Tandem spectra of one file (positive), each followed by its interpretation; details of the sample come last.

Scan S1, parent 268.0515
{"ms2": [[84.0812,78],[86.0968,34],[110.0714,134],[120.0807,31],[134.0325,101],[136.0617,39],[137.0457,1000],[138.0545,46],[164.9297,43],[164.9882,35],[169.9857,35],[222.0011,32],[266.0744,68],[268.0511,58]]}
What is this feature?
Ion formula probably C9H15KN3O2S+. This ion alone may not settle the call. Retention time: 0.3 min.

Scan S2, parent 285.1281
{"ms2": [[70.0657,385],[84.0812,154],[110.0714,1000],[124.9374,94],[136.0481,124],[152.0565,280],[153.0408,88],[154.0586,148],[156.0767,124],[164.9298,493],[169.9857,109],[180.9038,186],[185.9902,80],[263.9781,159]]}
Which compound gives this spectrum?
Low-mass fragments fit 156.0767 C6H10N3O2+, 84.0812 C5H10N+, 70.0657 C4H8N+. Possible markers: 84.0812 (lysine or pipecolate immonium), 70.0657 (proline immonium). Formula: undetermined. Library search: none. Retention time: 0.3 min.

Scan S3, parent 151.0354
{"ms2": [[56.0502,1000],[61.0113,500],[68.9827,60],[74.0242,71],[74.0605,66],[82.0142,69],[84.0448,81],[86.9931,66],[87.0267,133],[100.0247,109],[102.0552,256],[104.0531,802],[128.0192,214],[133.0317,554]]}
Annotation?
Low-mass fragments fit 84.0448 C4H6NO+, 74.0242 C2H4NO2+. Formula: undetermined. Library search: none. Retention time: 0.3 min.

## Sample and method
Species: Mus musculus
Instrument: Q Exactive Plus
Material: oesophagus
Treatment: infected, benznidazole
Time: 17 days after infection
Health: acute Chagas disease
Strain: C3H/HeJ
Method: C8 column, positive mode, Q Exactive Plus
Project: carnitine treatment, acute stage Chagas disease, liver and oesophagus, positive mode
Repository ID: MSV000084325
